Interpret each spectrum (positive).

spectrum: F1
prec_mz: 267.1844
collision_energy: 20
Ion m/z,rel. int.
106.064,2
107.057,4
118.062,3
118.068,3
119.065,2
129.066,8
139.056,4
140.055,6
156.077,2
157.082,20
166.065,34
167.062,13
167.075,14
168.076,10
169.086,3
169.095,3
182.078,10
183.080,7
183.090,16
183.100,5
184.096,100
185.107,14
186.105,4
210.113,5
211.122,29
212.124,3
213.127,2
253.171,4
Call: The ion is C18H23N2+. This scan alone may not settle the call. Much of the strong signal is not assigned to this ion. tR 0.7 min.

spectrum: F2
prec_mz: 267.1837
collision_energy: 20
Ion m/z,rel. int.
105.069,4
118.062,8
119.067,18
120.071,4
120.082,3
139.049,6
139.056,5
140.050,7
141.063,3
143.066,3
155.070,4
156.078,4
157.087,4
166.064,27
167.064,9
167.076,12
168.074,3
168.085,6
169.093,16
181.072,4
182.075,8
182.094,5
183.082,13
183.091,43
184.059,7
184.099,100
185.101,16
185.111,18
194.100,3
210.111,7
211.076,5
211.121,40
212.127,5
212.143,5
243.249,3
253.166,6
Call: Ion C18H23N2+, likely [M+H]+ of C18H22N2; structure open. This scan alone may not settle the call. (p = 0.74). tR 0.7 min.
Annotated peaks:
  m/z 139.056 C11H7+ loss of C7H16N2
  m/z 140.050 C10H6N+ loss of C8H17N
  m/z 166.064 C12H8N+ loss of C6H15N
  m/z 183.091 C12H11N2+ loss of C6H12
  m/z 211.121 C14H15N2+ loss of C4H8
  m/z 212.143 C15H18N+ loss of C3H5N

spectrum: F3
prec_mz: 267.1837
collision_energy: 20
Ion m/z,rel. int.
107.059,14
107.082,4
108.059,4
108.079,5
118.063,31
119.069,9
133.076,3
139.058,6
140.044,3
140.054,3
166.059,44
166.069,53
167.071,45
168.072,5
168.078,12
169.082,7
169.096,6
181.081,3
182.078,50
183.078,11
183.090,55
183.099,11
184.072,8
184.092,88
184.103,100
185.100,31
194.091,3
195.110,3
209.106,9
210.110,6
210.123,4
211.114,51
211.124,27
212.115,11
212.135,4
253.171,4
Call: The ion is C18H23N2+. This scan alone may not settle the call. Much of the strong signal is not assigned to this ion. tR 0.7 min.

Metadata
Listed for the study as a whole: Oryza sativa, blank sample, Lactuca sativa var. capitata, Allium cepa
Instrument: Waters Xevo G2 Q-Tof
This injection: organism: Fragaria x ananassa; tissue: calyx
Data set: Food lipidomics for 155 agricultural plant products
